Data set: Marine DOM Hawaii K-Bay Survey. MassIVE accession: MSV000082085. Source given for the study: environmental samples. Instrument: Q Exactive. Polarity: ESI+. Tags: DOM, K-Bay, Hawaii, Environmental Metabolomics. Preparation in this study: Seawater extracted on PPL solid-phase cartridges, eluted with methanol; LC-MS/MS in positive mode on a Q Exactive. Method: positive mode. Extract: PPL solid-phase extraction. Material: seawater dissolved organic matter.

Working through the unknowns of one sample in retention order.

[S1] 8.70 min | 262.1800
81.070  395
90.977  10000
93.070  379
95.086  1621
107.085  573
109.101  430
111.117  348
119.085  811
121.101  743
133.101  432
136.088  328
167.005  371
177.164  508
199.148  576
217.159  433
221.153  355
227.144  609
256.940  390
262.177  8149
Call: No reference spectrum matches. No formula scored well. By mass alone: 121.101 C9H13+, 119.085 C9H11+, 107.085 C8H11+, 95.086 C7H11+.

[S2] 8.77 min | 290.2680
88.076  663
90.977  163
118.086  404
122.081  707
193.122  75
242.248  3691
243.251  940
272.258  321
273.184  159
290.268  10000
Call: Ion C16H36NO3+, likely [M+H]+ of C16H35NO3; structure open. Class: Organonitrogen compounds.
Assigned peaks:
- 88.076 = C4H10NO+
- 118.086 = C5H12NO2+
- 122.081 = C4H12NO3+
- 242.248 = C15H32NO+ (loss of CH4O2)
- 272.258 = C16H34NO2+ (loss of H2O)
- 290.268 = C16H36NO3+ (precursor)
Candidates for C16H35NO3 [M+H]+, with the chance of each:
- N,N-bis(2-hydroxyethyl)dodecan-1-amine oxide, CCCCCCCCCCCC[N+]([O-])(CCO)CCO 46%
- not listed 54%

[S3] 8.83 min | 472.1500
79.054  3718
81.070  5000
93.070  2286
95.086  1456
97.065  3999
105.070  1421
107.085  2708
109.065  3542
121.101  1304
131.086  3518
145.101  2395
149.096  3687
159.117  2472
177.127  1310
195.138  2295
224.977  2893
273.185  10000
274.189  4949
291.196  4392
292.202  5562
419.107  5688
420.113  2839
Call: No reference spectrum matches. No formula scored well. By mass alone: 159.117 C12H15+, 145.101 C11H13+, 131.086 C10H11+, 121.101 C9H13+, 107.085 C8H11+, 105.070 C8H9+, 95.086 C7H11+, 93.070 C7H9+, 81.070 C6H9+, 79.054 C6H7+.
